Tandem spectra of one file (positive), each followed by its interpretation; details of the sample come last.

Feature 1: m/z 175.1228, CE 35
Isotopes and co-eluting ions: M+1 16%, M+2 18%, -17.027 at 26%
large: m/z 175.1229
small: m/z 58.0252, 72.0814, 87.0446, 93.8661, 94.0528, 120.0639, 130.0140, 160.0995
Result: Tentative composition C11H15N2+. (p = 0.74). It comes off at 5.5 min.
Assigned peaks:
- 72.0814 C4H10N+
- 94.0528 C5H6N2+•
- 160.0995 C10H12N2+•
- 175.1229 precursor
Ranked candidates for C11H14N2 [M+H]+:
- 2-ethyl-5,5-dimethylimidazo[1,2-a]pyridine, CCc1cn2c(n1)C=C=CC2(C)C (0.27)
- 1-methyl-2-methylidene-3,4-dihydroquinolin-6-amine, C=C1CCc2cc(N)ccc2N1C (0.03)
- none of these (0.70)

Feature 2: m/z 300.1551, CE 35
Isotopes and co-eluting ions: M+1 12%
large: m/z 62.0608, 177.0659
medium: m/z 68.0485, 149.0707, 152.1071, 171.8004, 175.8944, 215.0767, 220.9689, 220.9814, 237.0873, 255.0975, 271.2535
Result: Tentative composition C13H22N3O5+. This ion alone may not settle the call. It comes off at 5.6 min.

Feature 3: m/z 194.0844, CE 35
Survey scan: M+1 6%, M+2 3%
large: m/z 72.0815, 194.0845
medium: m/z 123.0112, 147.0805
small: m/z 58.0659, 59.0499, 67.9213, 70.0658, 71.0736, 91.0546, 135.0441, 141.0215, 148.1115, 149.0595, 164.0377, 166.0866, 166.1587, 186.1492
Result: Tentative composition C7H16NO3S+. (p = 0.77). It comes off at 5.5 min.
Assigned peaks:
- 58.0659 C3H8N+
- 72.0815 C4H10N+
- 123.0112 C3H7O3S+ loss of C4H9N
- 194.0845 precursor

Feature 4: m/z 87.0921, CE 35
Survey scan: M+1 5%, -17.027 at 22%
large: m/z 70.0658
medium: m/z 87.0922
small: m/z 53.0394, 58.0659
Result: Likely formula C4H10N2 ([M+H]+, ion C4H11N2+). (p = 0.85). It comes off at 5.5 min.
Assigned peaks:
- 70.0658 C4H8N+ loss of NH3
- 87.0922 precursor
Ranked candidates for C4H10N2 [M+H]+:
- 2-methylprop-1-ene-1,1-diamine, CC(C)=C(N)N (0.11)
- 1-imino-2-methylpropan-2-amine, CC(C)(N)C=N (0.04)
- but-3-ene-1,1-diamine, C=CCC(N)N (0.04)
- 2-(methylideneamino)propan-2-amine, C=NC(C)(C)N (0.04)
- pyrrolidin-3-amine, NC1CCNC1 (0.03)
- none of these (0.74)

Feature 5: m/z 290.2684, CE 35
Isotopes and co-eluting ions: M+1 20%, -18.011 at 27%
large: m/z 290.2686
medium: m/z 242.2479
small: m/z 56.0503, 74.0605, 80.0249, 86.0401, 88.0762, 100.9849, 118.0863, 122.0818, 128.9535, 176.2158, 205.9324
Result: Likely formula C16H35NO3 ([M+H]+, ion C16H36NO3+). (p = 0.71). It comes off at 5.5 min.
Assigned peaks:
- 56.0503 C3H6N+
- 74.0605 C3H8NO+
- 88.0762 C4H10NO+
- 118.0863 C5H12NO2+
- 122.0818 C4H12NO3+
- 242.2479 C15H32NO+ loss of CH4O2
- 290.2686 precursor
Ranked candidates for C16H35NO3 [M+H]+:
- N,N-bis(2-hydroxyethyl)dodecan-1-amine oxide, CCCCCCCCCCCC[N+]([O-])(CCO)CCO (0.40)
- none of these (0.60)

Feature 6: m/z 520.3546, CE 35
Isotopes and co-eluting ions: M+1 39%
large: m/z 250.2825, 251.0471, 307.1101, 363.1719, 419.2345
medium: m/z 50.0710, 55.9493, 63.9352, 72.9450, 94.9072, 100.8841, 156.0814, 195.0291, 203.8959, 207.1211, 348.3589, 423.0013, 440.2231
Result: Tentative composition C30H51NO4P+. This scan alone may not settle the call. Much of the strong signal is not assigned to this ion. It comes off at 5.6 min.

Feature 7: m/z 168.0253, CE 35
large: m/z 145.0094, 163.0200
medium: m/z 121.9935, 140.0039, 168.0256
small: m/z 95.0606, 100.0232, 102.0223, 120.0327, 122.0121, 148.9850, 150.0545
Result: Probably not a sample metabolite as such: magnesium adduct ion, MgC4H6N3O3+. (p = 0.63) The spectrum may be mixed. It comes off at 5.5 min.

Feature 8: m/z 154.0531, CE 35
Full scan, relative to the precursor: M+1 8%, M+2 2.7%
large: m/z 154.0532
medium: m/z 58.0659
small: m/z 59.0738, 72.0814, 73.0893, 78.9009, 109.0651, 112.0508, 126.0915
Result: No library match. No formula scored well. By mass alone: 72.0814 C4H10N+. It comes off at 5.6 min.

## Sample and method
MS platform: Q Exactive
Sample: dose: 90 nM; latitude and longitude as deposited: 48.15 N, 123.01 W; time: 0 hours; material: marine particulate matter on filter; method: HILIC positive mode DDA; treatment: 13C7,15N-labelled homarine; setting: Puget Sound seawater, 8 m depth, summer
Project: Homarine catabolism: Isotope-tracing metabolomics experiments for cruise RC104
